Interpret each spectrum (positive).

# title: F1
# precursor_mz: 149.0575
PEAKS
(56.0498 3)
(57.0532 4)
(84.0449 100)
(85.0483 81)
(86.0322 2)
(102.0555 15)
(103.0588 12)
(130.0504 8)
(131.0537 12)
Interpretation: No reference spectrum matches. Formula: undetermined. The spectrum may be mixed. tR 368 s. Collision energy 35.

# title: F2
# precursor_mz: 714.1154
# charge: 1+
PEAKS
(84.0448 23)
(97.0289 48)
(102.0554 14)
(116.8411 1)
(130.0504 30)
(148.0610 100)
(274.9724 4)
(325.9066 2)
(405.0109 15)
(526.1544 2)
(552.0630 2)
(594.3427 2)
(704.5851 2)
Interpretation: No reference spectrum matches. Formula: undetermined. tR 368 s. Collision energy 35.

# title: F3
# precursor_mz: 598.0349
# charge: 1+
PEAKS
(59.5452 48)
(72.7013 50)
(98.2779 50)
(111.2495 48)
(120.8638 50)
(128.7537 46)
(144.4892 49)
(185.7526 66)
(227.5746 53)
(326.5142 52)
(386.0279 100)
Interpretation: Tentative composition C15H23KN5O14P2+. This ion alone may not settle the call. Some main peaks are unassigned, so the spectrum may be mixed. tR 368 s. Collision energy 35.

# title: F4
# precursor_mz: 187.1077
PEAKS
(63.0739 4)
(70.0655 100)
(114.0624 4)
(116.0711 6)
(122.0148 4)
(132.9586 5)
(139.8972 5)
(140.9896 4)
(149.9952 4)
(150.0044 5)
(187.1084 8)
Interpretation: Ion C8H15N2O3+, likely [M+H]+ of C8H14N2O3; structure open. Likely class: Carboxylic acids and derivatives. A better scan would help confirm this. tR 368 s. Collision energy 35.
Possible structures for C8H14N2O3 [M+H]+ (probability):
H-pro-ala-oh, CC(NC(=O)C1CCCN1)C(=O)O, p=31%
Alanyl-proline, CC(N)C(=O)N1CCCC1C(=O)O, p=17%
not listed, p=52%

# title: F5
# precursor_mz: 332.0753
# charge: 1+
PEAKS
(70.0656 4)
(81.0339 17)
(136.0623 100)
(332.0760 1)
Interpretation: Fragments: 136.0623 C5H6N5+, 81.0339 C5H5O+. Likely Deoxyadenosine monophosphate, Nc1ncnc2c1ncn2C1CC(O)C(COP(=O)(O)O)O1 (C10H14N5O6P, [M+H]+). tR 369 s. Collision energy 35.
Possible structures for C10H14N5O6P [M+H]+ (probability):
Deoxyadenosine monophosphate, Nc1ncnc2c1ncn2C1CC(O)C(COP(=O)(O)O)O1, p=88%
not listed, p=12%

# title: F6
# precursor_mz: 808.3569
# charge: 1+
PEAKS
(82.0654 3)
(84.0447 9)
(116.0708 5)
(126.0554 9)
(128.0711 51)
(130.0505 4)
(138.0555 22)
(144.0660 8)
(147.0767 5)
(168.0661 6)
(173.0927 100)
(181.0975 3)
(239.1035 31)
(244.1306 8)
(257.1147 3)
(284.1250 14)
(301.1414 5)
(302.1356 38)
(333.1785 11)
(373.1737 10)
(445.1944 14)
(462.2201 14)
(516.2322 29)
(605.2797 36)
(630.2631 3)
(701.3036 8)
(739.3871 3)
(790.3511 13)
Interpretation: Fragments: 302.1356 C12H20N3O6+, 284.1250 C12H18N3O5+, 239.1035 C11H15N2O4+, 173.0927 C7H13N2O3+, 138.0555 C7H8NO2+, 128.0711 C6H10NO2+. [M+H]+ of C32H53N7O17; a weak lead is CC(=O)NC1C(O)OC(CO)C(O)C1OC(C)C(=O)NC(C)C(=O)NC(CCC(=O)NC(CCCC(N)C(=O)O)C(=O)NC(C)C(=O)NC(C)C(=O)O)C(=O)O or something close to it. tR 370 s. Collision energy 35.
Possible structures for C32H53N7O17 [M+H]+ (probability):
CC(=O)NC1C(O)OC(CO)C(O)C1OC(C)C(=O)NC(C)C(=O)NC(CCC(=O)NC(CCCC(N)C(=O)O)C(=O)NC(C)C(=O)NC(C)C(=O)O)C(=O)O, p=63%
not listed, p=37%

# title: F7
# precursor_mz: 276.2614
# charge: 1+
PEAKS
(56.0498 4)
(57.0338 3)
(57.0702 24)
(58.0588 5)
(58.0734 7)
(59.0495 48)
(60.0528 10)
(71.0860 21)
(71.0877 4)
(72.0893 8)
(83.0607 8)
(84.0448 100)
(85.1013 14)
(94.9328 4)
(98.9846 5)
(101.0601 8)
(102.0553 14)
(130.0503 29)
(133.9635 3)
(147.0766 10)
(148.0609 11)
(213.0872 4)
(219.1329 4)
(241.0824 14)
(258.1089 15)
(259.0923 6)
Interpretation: The ion is C16H35O3+. What was isolated is the M+1 isotope of that ion. tR 370 s. Collision energy 35.

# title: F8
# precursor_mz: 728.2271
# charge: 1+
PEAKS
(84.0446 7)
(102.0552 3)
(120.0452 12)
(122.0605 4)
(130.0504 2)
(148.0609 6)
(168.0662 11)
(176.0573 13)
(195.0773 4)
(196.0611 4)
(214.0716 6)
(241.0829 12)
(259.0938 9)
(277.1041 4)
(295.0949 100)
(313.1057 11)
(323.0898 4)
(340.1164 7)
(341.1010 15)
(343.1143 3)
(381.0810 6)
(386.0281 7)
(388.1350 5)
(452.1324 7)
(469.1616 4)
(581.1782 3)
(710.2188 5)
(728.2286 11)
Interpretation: Peaks explained: 341.1010 C15H13N6O4+, 313.1057 C14H13N6O3+, 241.0829 C10H13N2O5+, 176.0573 C7H6N5O+, 168.0662 C8H10NO3+, 120.0452 C7H6NO+. Ion C30H34N9O13+, likely [M+H]+ of C30H33N9O13; structure open. Likely class: Carboxylic acids and derivatives. tR 370 s. Collision energy 35.
Possible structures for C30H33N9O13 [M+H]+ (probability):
Nc1nc2ncc(CN(C=O)c3ccc(C(=O)NC(CCC(=O)NC(CCC(=O)NC(CCC(=O)O)C(=O)O)C(=O)O)C(=O)O)cc3)nc2c(=O)[nH]1, p=15%
not listed, p=85%

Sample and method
Organism or sample type: Vibrio cholerae
Instrument: Thermo Fusion Orbitrap
Material: bacterial cells
Method: hilic pos
Strain: N16961 background
Run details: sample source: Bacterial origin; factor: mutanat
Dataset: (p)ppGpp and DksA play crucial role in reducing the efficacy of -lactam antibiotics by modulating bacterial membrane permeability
